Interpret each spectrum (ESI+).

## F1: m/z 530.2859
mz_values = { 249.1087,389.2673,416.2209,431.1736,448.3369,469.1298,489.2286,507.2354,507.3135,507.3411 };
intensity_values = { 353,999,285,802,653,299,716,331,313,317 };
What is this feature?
Neutral losses: C2H8NO4P to 389.2673. It comes off at 1.3 min.

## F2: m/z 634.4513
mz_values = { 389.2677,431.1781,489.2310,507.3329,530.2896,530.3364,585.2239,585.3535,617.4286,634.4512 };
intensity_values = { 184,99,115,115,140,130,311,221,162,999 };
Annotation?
Tentative composition C33H64NO10+. This scan alone may not settle the call. It comes off at 1.3 min.

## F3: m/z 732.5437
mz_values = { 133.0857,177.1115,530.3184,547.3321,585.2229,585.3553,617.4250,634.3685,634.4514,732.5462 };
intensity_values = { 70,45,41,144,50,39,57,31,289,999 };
ion = ["C6H13O3+","C8H17O4+","","C24H51O13+","","","","","C33H64NO10+ (C3H14O3 lost)","C36H78NO13+ (precursor)"]
Best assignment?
Tentative composition C36H78NO13+. This scan alone may not settle the call. It comes off at 1.4 min.

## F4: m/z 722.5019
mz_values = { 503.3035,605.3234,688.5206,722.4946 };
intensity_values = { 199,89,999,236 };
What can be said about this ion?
Tentative composition C37H72NO12+. This scan alone may not settle the call. Much of the strong signal is not assigned to this ion. It comes off at 1.4 min.

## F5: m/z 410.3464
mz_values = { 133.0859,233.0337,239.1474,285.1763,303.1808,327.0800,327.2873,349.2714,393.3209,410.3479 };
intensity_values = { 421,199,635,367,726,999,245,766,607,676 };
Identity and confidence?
Tentative composition C21H48NO6+. Much of the strong signal is not assigned to this ion. It comes off at 1.4 min.

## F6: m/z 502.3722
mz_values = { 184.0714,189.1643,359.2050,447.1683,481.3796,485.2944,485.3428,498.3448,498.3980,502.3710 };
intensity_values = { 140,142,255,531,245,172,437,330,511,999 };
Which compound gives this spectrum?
Unassigned. It comes off at 1.4 min.

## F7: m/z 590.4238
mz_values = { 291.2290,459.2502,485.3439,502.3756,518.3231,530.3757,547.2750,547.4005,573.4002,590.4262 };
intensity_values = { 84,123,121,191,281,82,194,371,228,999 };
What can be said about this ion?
Tentative composition C31H60NO9+. This scan alone may not settle the call. It comes off at 1.4 min.

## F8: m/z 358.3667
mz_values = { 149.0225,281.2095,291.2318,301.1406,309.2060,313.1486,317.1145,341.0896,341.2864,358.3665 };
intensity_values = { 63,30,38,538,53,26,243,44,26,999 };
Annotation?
Tentative composition C22H48NO2+. Possibly formed in the source. It comes off at 1.5 min.

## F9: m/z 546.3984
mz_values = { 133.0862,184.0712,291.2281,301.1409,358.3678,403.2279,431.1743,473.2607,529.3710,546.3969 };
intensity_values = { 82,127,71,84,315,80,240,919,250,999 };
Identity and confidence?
Neutral losses: NH3 to 529.3710. Low-mass fragments fit 133.0862 C6H13O3+. It comes off at 1.5 min.

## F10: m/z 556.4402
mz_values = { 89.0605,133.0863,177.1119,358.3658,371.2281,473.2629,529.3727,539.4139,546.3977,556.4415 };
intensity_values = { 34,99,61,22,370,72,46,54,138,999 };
ion = ["C4H9O2+","C6H13O3+","C8H17O4+","C22H48NO2+","C16H35O9+","","","C28H59O9+ (NH3 lost)","","C28H62NO9+ (precursor)"]
Annotation?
[M+NH4]+ of C28H58O9; a weak lead is Octaethylene glycol monododecyl ether, CCCCCCCCCCCCOCCOCCOCCOCCOCCOCCOCCOCCO or something close to it. Likely class: Organooxygen compounds. It comes off at 1.5 min.
Chance of each structure for C28H58O9 [M+NH4]+: Octaethylene glycol monododecyl ether, CCCCCCCCCCCCOCCOCCOCCOCCOCCOCCOCCOCCO: 0.68; something else: 0.32

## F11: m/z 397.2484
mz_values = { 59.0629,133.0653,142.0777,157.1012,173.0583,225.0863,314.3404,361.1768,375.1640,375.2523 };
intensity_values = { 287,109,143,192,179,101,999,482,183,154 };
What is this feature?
The ion is C24H33N2O3+. This scan alone may not settle the call. Much of the strong signal is not assigned to this ion. It comes off at 1.5 min.

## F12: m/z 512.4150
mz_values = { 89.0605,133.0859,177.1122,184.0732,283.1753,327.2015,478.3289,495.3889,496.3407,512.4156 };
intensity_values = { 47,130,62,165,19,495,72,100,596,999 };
ion = ["C4H9O2+","C6H13O3+","C8H17O4+","C9H12O4+•","","C14H31O8+","","C26H55O8+ (NH3 lost)","","C26H58NO8+ (precursor)"]
Annotation?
C26H58NO8+; most likely C26H54O8 as [M+NH4]+. No structure assigned. Likely class: Organooxygen compounds. It comes off at 1.6 min.
Chance of each structure for C26H54O8 [M+NH4]+: Dodecylheptaglycol, CCCCCCCCCCCCOCCOCCOCCOCCOCCOCCOCCO: 0.24; CCCCCCCCCCC(C)OCCOCCOCCOCCOCCOCCOCCO (in silico): 0.04; CCCCCCCC(CCCC)OCCOCCOCCOCCOCCOCCOCCO: 0.04; something else: 0.68

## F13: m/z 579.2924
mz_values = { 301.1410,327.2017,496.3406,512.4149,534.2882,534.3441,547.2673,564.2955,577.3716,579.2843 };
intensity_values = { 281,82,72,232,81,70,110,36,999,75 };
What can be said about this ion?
Tentative composition C32H44NaO8+. This scan alone may not settle the call. Much of the strong signal is not assigned to this ion. It comes off at 1.6 min.

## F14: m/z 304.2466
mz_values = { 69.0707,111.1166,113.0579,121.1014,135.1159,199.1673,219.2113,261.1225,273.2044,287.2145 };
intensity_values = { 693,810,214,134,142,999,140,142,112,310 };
ion = ["C5H9+","C8H15+","","C9H13+","C10H15+","","","","C15H29O4+ (CH5N lost)",""]
Identity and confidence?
Tentative composition C16H34NO4+. This scan alone may not settle the call. It comes off at 1.6 min.
Chance of each structure for C16H30O4 [M+NH4]+: 2,2,4-Trimethyl-1,3-pentadienol diisobutyrate, CC(C)C(=O)OCC(C)(C)C(OC(=O)C(C)C)C(C)C: 0.30; 2,4,4-trimethylpentane-1,3-diyl bis(2-methylpropanoate), CC(C)C(=O)OCC(C)C(OC(=O)C(C)C)C(C)(C)C: 0.05; something else: 0.65

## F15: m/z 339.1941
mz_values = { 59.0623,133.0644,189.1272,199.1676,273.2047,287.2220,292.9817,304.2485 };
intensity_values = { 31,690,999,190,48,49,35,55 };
ion = ["","C9H9O+","C13H17O+","","","","",""]
Which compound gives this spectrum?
Tentative composition C22H27O3+. It comes off at 1.6 min.

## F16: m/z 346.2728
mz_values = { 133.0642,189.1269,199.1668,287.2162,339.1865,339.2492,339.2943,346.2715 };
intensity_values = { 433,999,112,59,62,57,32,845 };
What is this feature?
Ranked ion formulas (unconfirmed): C22H36NO2+ 0.58. Top candidate: [M+H]+ of C22H35NO2. Under C22H36NO2+: assigned ions: 189.1269 C13H17O+, 133.0642 C9H9O+. It comes off at 1.6 min.

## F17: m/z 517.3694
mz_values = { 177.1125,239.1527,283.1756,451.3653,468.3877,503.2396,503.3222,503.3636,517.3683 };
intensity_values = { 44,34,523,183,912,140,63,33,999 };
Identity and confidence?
Tentative composition C26H54NaO8+. This scan alone may not settle the call. It comes off at 1.6 min.

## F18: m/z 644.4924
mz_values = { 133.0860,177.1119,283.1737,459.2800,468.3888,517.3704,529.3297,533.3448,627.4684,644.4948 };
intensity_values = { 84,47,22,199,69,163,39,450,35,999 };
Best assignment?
The ion is C32H70NO11+. It comes off at 1.6 min.

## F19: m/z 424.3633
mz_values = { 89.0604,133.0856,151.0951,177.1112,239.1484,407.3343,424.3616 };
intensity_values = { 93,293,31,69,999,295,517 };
ion = ["","","","","C10H23O6+","C22H47O6+ (NH3 lost)","C22H50NO6+ (precursor)"]
What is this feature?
Likely Laureth-5, CCCCCCCCCCCCOCCOCCOCCOCCOCCO or a close isomer (C22H46O6, [M+NH4]+). Likely class: Organooxygen compounds. It comes off at 1.6 min.
Chance of each structure for C22H46O6 [M+NH4]+: Laureth-5, CCCCCCCCCCCCOCCOCCOCCOCCOCCO: 0.78; CCCCCCCCCCC(C)OCCOCCOCCOCCOCCO: 0.04; something else: 0.18

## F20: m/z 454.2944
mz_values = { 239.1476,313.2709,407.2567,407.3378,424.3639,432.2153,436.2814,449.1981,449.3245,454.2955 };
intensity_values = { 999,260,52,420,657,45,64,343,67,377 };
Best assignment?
Tentative composition C21H45NO7P+. This scan alone may not settle the call. It comes off at 1.6 min.

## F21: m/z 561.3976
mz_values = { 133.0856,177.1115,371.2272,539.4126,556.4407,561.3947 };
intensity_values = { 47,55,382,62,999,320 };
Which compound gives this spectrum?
Tentative composition C28H58NaO9+. Much of the strong signal is not assigned to this ion. It comes off at 1.6 min.

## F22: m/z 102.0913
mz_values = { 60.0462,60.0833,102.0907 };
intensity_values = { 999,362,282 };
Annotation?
Tentative composition C5H12NO+. Much of the strong signal is not assigned to this ion. It comes off at 1.7 min.

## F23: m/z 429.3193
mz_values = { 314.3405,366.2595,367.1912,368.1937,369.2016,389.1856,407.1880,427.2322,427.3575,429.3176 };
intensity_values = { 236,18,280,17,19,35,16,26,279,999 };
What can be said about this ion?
The ion is C22H46NaO6+. Another ion of the same compound would help confirm this. It comes off at 1.7 min.

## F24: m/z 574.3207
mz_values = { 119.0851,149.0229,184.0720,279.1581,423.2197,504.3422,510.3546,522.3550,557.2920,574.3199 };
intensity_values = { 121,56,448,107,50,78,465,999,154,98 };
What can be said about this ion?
Neutral losses: NH3 to 557.2920. Low-mass fragments fit 119.0851 C9H11+. It comes off at 1.7 min.

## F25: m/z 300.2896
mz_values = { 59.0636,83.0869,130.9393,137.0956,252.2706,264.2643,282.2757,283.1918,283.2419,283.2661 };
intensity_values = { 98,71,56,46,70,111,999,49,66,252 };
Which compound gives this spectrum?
The ion is C18H38NO2+. It comes off at 1.7 min.

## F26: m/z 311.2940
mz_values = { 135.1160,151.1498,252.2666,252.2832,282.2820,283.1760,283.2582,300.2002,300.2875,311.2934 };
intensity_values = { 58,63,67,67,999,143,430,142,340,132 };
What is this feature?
Tentative composition C20H39O2+. Much of the strong signal is not assigned to this ion. It comes off at 1.7 min.

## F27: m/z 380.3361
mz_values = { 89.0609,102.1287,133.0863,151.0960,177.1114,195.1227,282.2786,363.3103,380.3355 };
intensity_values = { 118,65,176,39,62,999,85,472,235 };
ion = ["","","","","","C8H19O5+","C18H36NO+ (C2H10O4 lost)","C20H43O5+ (NH3 lost)","C20H46NO5+ (precursor)"]
Identity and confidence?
Likely 3,6,9,12-Tetraoxatetracosan-1-ol, CCCCCCCCCCCCOCCOCCOCCOCCO or a close isomer (C20H42O5, [M+NH4]+). Likely class: Organooxygen compounds. It comes off at 1.7 min.
Chance of each structure for C20H42O5 [M+NH4]+: 3,6,9,12-Tetraoxatetracosan-1-ol, CCCCCCCCCCCCOCCOCCOCCOCCO: 0.79; 2-[2-[2-[2-(3-methylundecoxy)ethoxy]ethoxy]ethoxy]ethanol, CCCCCCCCC(C)CCOCCOCCOCCOCCO: 0.04; something else: 0.17

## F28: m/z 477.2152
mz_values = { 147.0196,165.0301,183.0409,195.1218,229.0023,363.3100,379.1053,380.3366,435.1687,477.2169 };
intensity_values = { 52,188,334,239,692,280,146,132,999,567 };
ion = ["C5H8O3P+","C5H10O4P+","","","C5H11O6P2+","","C15H25O7P2+ (C7H14 lost)","","C19H33O7P2+ (C3H6 lost)","C22H39O7P2+ (precursor)"]
Which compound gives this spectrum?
Tentative composition C22H39O7P2+. This scan alone may not settle the call. It comes off at 1.7 min.

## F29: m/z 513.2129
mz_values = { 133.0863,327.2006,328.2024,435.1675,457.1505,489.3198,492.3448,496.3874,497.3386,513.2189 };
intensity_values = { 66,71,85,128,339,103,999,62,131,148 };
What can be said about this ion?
Neutral losses: C4H8 to 457.1505, C6H6 to 435.1675. Low-mass fragments fit 133.0863 C6H13O3+. It comes off at 1.7 min.

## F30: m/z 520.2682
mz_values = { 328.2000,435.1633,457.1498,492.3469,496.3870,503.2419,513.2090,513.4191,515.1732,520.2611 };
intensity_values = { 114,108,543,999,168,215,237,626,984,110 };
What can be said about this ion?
Neutral losses: NH3 to 503.2419. It comes off at 1.7 min.

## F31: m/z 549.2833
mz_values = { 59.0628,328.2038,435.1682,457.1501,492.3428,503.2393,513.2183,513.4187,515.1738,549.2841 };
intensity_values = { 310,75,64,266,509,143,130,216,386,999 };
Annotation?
Neutral losses: C2H6O to 503.2393. It comes off at 1.7 min.

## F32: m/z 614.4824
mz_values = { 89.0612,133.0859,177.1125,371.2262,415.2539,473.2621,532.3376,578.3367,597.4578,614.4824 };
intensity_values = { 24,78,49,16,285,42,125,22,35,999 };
ion = ["","C6H13O3+","C8H17O4+","C16H35O9+","C18H39O10+","","","","C31H65O10+ (NH3 lost)","C31H68NO10+ (precursor)"]
Annotation?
C31H68NO10+; most likely C31H64O10 as [M+NH4]+. No structure assigned. It comes off at 1.8 min.
Chance of each structure for C31H64O10 [M+NH4]+: CCCCCCCCCCCCCOCCOCCOCCOCCOCCOCCOCCOCCOCCO: 0.17; CC(C)CCCCCCCCCCOCCOCCOCCOCCOCCOCCOCCOCCOCCO: 0.07; CCCCCCCCCCCC(C)OCCOCCOCCOCCOCCOCCOCCOCCOCCO (in silico): 0.06; something else: 0.70

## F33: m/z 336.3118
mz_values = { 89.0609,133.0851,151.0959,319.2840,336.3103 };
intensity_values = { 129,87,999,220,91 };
ion = ["","","C6H15O4+","C18H39O4+ (NH3 lost)","C18H42NO4+ (precursor)"]
Best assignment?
Likely Triethylene Glycol Monododecyl Ether, CCCCCCCCCCCCOCCOCCOCCO or a close isomer (C18H38O4, [M+NH4]+). Likely class: Organooxygen compounds. It comes off at 1.8 min.
Chance of each structure for C18H38O4 [M+NH4]+: Triethylene Glycol Monododecyl Ether, CCCCCCCCCCCCOCCOCCOCCO: 0.80; 2-[2-[2-(10-methylundecoxy)ethoxy]ethoxy]ethanol, CC(C)CCCCCCCCCOCCOCCOCCO: 0.03; something else: 0.17

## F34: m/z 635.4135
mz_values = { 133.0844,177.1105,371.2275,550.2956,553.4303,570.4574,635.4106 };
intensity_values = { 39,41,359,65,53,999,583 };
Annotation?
Tentative composition C31H64KO10+. Another ion of the same compound would help confirm this. Much of the strong signal is not assigned to this ion. It comes off at 1.8 min.

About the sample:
Source: Mus musculus
Time: 1 year old
Material: retinal tissue
Genotype: Abca1/Abcg1 double knockout, rod specific
Study: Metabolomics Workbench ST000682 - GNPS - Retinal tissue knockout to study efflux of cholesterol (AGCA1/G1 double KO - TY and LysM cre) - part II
